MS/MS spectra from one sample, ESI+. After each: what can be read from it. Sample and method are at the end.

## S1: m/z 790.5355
    164.010, 175
    184.075, 999 = C5H15NO4P+
    185.079, 92
    605.550, 104
    647.502, 179
    649.518, 165
    650.522, 107
    733.513, 96
    747.489, 108 = C42H70NO8P+•
    790.535, 141
Assignment: Best ion formula, uncertain: C45H77NO8P+. Retention 9.7 min.

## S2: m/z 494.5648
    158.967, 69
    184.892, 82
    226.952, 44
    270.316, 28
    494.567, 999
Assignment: Reads as inorganic or metal-containing ion. Retention 9.7 min.

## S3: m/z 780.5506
    146.983, 935 = C2H5NaO4P+
    184.075, 999
    575.506, 144
    597.486, 294
    598.493, 139
    599.498, 259
    721.480, 378 = C39H71NaO8P+ loss of C3H9N
    722.481, 179
    723.493, 347 = C38H71NNaO8P+•
    780.553, 598 = C42H80NNaO8P+ (precursor)
Assignment: Best ion formula, uncertain: C42H80NNaO8P+. Likely class: Glycerophospholipids. Retention 10.0 min.

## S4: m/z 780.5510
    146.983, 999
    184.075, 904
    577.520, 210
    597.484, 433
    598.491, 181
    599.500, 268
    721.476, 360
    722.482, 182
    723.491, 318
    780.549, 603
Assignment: No confident match or formula. Retention 10.0 min.

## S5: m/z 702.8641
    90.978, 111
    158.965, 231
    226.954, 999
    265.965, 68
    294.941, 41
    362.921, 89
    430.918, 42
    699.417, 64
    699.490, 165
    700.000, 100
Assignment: Probably not a sample metabolite as such: salt cluster ion, C7H14O21P2Na9+. This scan alone may not settle the call. Retention 10.4 min.

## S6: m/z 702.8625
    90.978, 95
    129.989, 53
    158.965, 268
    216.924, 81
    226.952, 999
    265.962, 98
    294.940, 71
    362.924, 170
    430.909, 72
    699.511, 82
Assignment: Probably not a sample metabolite as such: salt cluster ion, C7H14O21P2Na9+. This scan alone may not settle the call. Retention 10.4 min.

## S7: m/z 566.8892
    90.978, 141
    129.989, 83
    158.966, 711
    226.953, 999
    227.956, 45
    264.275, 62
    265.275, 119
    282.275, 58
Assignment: Reads as inorganic or metal-containing ion. Retention 10.5 min.

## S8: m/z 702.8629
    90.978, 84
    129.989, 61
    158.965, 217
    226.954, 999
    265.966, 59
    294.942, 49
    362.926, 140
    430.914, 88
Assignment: Probably not a sample metabolite as such: salt cluster ion, C7H14O21P2Na9+. This scan alone may not settle the call. Retention 10.6 min.

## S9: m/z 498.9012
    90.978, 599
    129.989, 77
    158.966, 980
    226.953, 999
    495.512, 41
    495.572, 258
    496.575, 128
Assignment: Probably not a sample metabolite as such: salt cluster ion, C7H3O10F6Na6+. Retention 10.7 min.

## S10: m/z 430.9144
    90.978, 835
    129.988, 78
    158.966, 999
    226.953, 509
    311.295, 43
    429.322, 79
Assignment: Reads as inorganic or metal-containing ion. Retention 10.9 min.

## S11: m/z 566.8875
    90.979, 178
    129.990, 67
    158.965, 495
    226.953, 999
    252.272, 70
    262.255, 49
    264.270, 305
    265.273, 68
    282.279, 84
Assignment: Reads as inorganic or metal-containing ion. Retention 11.0 min.

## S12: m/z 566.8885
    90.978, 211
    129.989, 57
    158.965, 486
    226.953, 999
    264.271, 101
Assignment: Reads as inorganic or metal-containing ion. Retention 11.0 min.

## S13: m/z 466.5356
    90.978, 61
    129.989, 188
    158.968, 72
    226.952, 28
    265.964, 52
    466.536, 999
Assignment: Reads as inorganic or metal-containing ion. Retention 11.0 min.

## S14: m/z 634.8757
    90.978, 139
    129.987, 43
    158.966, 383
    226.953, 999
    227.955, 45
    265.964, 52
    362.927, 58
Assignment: Reads as inorganic or metal-containing ion. Retention 11.2 min.

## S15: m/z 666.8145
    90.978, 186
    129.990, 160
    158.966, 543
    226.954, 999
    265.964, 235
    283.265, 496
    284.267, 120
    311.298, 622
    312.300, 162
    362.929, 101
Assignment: Reads as inorganic or metal-containing ion. Retention 11.2 min.

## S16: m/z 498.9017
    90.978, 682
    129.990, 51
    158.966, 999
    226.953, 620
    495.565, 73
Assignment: Probably not a sample metabolite as such: salt cluster ion, C7H3O10F6Na6+. Retention 11.3 min.

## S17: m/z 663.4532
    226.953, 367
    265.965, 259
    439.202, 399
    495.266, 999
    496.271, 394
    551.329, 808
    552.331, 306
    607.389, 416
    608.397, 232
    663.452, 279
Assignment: Composition C42H64O4P+; not identified further. This scan alone may not settle the call. Retention 11.3 min.

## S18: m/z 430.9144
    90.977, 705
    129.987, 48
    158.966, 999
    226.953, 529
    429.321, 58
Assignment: Reads as inorganic or metal-containing ion. Retention 11.4 min.

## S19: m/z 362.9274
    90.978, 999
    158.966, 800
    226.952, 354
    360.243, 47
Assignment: Reads as inorganic or metal-containing ion. Retention 11.5 min.

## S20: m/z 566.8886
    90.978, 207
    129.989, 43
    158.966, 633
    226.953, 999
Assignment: Reads as inorganic or metal-containing ion. Retention 11.5 min.

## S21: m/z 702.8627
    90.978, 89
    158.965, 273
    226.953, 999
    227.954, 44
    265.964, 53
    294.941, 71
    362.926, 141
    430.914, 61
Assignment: Probably not a sample metabolite as such: salt cluster ion, C7H14O21P2Na9+. This scan alone may not settle the call. Retention 11.7 min.

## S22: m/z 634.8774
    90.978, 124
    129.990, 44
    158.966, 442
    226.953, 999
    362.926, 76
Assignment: Reads as inorganic or metal-containing ion. Retention 11.7 min.

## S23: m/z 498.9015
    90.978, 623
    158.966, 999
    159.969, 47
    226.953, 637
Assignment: Probably not a sample metabolite as such: salt cluster ion, C7H3O10F6Na6+. Retention 11.8 min.

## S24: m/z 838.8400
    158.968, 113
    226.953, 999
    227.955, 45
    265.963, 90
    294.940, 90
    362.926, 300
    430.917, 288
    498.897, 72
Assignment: Probably not a sample metabolite as such: salt cluster ion, C12H8O20F6Na11+. Retention 11.9 min.

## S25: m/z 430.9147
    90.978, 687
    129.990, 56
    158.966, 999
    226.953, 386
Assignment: Reads as inorganic or metal-containing ion. Retention 11.9 min.

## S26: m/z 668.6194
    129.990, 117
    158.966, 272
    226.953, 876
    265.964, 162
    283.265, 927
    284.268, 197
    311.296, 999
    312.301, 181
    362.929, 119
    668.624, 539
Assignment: Best ion formula, uncertain: C41H82NO5+. Retention 11.9 min.

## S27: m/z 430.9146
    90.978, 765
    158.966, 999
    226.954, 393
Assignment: Reads as inorganic or metal-containing ion. Retention 12.0 min.

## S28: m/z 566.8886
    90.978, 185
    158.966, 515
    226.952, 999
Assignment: Reads as inorganic or metal-containing ion. Retention 12.1 min.

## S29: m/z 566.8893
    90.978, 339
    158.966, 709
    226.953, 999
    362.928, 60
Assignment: Reads as inorganic or metal-containing ion. Retention 12.1 min.

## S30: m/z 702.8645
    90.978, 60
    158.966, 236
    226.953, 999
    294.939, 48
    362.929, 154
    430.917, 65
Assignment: Probably not a sample metabolite as such: salt cluster ion, C7H14O21P2Na9+. This scan alone may not settle the call. Retention 12.2 min.

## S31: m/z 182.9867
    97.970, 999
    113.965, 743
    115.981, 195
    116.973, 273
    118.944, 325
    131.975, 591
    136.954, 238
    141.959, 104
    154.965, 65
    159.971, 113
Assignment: Reads as inorganic or metal-containing ion. Retention 12.4 min.

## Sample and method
Sample origin: Mus musculus
Acquired on: impact
Preparation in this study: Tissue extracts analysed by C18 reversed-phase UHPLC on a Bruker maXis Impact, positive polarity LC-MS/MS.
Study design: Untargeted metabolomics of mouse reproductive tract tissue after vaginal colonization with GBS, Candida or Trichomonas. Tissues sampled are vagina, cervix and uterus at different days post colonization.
Material: cervix
Method: C18 RP-UHPLC positive maXis Impact
Treatment: Trichomonas colonization
